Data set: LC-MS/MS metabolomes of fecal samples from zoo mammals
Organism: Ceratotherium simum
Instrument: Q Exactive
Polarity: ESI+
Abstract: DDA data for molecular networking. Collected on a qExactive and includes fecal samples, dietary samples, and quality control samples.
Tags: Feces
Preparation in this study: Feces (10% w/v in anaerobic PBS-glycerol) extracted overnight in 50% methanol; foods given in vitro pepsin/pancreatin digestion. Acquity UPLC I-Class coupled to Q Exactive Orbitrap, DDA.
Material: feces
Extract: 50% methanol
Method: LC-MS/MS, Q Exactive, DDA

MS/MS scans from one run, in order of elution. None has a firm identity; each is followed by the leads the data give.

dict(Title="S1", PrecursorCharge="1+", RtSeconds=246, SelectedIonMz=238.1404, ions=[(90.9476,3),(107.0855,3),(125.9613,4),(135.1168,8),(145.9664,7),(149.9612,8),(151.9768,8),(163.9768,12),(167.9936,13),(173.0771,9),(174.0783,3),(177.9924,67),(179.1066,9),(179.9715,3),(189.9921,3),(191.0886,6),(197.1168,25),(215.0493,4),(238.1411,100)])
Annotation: Composition C11H21NNaO3+; not identified further. This ion alone may not settle the call.

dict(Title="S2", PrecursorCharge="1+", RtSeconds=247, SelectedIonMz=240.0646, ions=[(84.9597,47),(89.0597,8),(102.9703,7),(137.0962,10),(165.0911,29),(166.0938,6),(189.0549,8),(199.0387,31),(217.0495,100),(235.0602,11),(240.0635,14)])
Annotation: Likely calcium adduct ion: CaC8H14N3O3+. Confidence 0.84.

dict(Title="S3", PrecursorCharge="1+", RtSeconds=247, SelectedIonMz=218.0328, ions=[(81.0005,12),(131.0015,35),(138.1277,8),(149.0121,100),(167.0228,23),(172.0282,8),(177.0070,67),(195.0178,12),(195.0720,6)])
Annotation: Reads as metal adduct ion. Confidence 0.84.

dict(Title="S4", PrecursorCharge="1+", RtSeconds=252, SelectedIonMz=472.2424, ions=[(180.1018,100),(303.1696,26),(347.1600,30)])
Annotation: Tentative formulas, best first: C25H34N3O6+ 0.59. If right, neutral C25H33N3O6, [M+H]+. Assuming C25H34N3O6+: main product ions: 347.1600 C18H23N2O5+, 303.1696 C17H23N2O3+, 180.1018 C10H14NO2+. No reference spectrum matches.

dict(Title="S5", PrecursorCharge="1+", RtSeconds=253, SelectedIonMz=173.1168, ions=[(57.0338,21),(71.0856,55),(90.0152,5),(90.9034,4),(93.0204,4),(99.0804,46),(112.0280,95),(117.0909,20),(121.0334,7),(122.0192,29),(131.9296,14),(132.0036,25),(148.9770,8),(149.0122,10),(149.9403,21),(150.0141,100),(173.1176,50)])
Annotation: Composition C9H17O3+; not identified further. This scan alone may not settle the call. Some main peaks are unassigned, so the spectrum may be mixed.

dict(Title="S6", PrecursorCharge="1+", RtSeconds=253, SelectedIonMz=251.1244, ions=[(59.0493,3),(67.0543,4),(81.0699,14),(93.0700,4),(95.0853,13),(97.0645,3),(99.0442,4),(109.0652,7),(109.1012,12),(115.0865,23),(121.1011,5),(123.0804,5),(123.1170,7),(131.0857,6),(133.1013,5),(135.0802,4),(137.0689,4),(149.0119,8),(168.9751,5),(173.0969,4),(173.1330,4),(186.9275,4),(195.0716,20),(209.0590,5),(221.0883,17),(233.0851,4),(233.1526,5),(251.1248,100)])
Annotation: Ion formula probably C12H20NaO4+. This scan alone may not settle the call.

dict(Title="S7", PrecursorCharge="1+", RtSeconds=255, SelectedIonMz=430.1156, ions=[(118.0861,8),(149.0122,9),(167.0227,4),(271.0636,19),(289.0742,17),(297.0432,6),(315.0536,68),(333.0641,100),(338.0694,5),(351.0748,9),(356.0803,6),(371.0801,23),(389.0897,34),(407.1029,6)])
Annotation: Fragments with one fitting formula: 118.0861 C5H12NO2+. Tentative formulas, best first: C18H24NO9S+ 0.25. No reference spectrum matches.

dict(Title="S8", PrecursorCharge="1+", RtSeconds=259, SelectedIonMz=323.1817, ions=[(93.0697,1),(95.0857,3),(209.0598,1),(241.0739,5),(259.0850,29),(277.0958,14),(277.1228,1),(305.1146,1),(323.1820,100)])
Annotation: Ion formula probably C16H28NaO5+. This ion alone may not settle the call.

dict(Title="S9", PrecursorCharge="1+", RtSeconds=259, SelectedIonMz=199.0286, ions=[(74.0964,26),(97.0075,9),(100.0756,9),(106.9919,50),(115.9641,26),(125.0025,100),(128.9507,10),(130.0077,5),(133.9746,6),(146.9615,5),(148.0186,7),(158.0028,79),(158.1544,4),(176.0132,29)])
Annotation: Formula: undetermined. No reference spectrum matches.

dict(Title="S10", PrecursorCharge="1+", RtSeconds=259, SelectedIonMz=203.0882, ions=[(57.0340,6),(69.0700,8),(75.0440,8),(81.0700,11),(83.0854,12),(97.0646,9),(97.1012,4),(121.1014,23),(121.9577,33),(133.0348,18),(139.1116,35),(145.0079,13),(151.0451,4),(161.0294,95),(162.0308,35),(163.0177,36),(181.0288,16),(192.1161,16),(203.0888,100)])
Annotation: Fragments with one fitting formula: 75.0440 C3H7O2+. Formula: undetermined. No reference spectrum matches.

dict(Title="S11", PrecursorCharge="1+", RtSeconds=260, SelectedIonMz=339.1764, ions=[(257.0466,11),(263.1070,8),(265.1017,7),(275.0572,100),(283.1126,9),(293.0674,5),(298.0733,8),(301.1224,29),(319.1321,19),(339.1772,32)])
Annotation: Composition C16H28NaO6+; not identified further. This ion alone may not settle the call. Some main peaks are unassigned, so the spectrum may be mixed.

dict(Title="S12", PrecursorCharge="1+", RtSeconds=261, SelectedIonMz=361.2103, ions=[(65.9964,4,"C3NO+"),(95.0602,5,"C5H7N2+"),(101.8837,4),(115.0866,9,"C5H11N2O+"),(127.0502,100,"C5H7N2O2+"),(147.1169,8,"C11H15+"),(165.1269,4,"C11H17O+"),(301.1209,4),(319.1503,21),(320.1541,5),(356.1947,4),(361.2104,54,"precursor")])
Annotation: Ion formula probably C20H29N2O4+. This ion alone may not settle the call. Confidence 0.55.

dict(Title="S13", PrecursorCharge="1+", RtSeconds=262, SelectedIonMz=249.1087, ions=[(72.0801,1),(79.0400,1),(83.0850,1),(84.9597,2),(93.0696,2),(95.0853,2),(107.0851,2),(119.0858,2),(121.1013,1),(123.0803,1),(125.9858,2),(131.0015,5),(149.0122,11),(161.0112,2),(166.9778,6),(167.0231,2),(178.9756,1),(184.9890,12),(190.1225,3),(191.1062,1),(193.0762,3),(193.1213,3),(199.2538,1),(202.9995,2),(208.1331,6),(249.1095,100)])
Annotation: Composition C12H18NaO4+; not identified further. This scan alone may not settle the call.

dict(Title="S14", PrecursorCharge="1+", RtSeconds=264, SelectedIonMz=221.1528, ions=[(81.0697,25,"C6H9+"),(91.0544,11,"C7H7+"),(93.0699,41,"C7H9+"),(95.0856,24,"C7H11+"),(99.0804,7,"C6H11O+"),(105.0700,18,"C8H9+"),(107.0852,23,"C8H11+"),(107.9600,24),(109.0651,38,"C7H9O+"),(111.0806,11,"C7H11O+"),(113.0961,6,"C7H13O+"),(119.0856,25,"C9H11+"),(121.1014,15,"C9H13+"),(123.0805,22,"C8H11O+ (C6H10O lost)"),(133.1008,11,"C10H13+ (C4H8O2 lost)"),(139.9240,77),(143.0856,11,"C11H11+ (C3H10O2 lost)"),(147.1171,6,"C11H15+ (C3H6O2 lost)"),(156.0506,12),(157.0515,6),(157.9347,53),(161.0958,7,"C11H13O+ (C3H8O lost)"),(161.1322,23,"C12H17+ (C2H4O2 lost)"),(175.1481,58,"C13H19+ (CH2O2 lost)"),(179.9813,17),(185.1323,73,"C14H17+ (2 H2O lost)"),(203.1431,73,"C14H19O+ (H2O lost)"),(221.1534,100,"precursor")])
Annotation: Composition C14H21O2+; not identified further. Confidence 1.00.

dict(Title="S15", PrecursorCharge="1+", RtSeconds=267, SelectedIonMz=433.1628, ions=[(175.0754,47,"C11H11O2+"),(379.1321,17,"C26H19O3+ (3 H2O lost)"),(397.1425,54,"C26H21O4+ (2 H2O lost)"),(415.1534,100,"C26H23O5+ (H2O lost)")])
Annotation: Ion formula probably C26H25O6+. This scan alone may not settle the call. Confidence 0.75.

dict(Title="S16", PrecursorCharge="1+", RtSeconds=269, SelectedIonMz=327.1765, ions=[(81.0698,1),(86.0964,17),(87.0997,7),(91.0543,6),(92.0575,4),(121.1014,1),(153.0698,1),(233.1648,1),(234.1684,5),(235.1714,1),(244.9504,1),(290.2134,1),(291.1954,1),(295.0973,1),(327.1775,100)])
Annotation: Fragments with one fitting formula: 91.0543 C7H7+, 86.0964 C5H12N+, 81.0698 C6H9+. Possible markers: 91.0543 (benzyl or tropylium), 86.0964 (leucine or isoleucine immonium). Formula: undetermined. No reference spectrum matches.

dict(Title="S17", PrecursorCharge="1+", RtSeconds=269, SelectedIonMz=307.1503, ions=[(69.0701,5,"C5H9+"),(81.0700,5,"C6H9+"),(93.0704,4,"C7H9+"),(95.0856,13,"C7H11+"),(107.0854,3,"C8H11+"),(109.0649,4,"C7H9O+"),(109.1012,3,"C8H13+"),(119.0856,3,"C9H11+"),(125.0968,2,"C8H13O+"),(190.1454,3),(220.9052,3),(238.9823,4),(307.1512,100,"precursor")])
Annotation: Ion formula probably C15H24NaO5+. Confidence 0.61.

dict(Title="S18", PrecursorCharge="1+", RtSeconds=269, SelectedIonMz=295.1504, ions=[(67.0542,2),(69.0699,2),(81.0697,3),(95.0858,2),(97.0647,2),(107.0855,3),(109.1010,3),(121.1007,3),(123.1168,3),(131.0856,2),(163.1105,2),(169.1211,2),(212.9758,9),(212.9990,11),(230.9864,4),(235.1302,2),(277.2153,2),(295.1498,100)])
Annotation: Ion formula probably C14H24NaO5+. This ion alone may not settle the call.

dict(Title="S19", PrecursorCharge="1+", RtSeconds=271, SelectedIonMz=233.1640, ions=[(56.0497,4,"C3H6N+"),(84.0808,100,"C5H10N+"),(86.0964,6,"C5H12N+"),(112.0758,10,"C6H10NO+"),(233.1649,88,"precursor")])
Annotation: C14H21N2O+; most likely C14H20N2O as [M+H]+. No structure assigned. Confidence 0.74.
Candidates for C14H20N2O [M+H]+, with the chance of each: Cc1cccc(C)c1NC(=O)CN(C)C1CC1 (in silico) (0.15); something else (0.85)
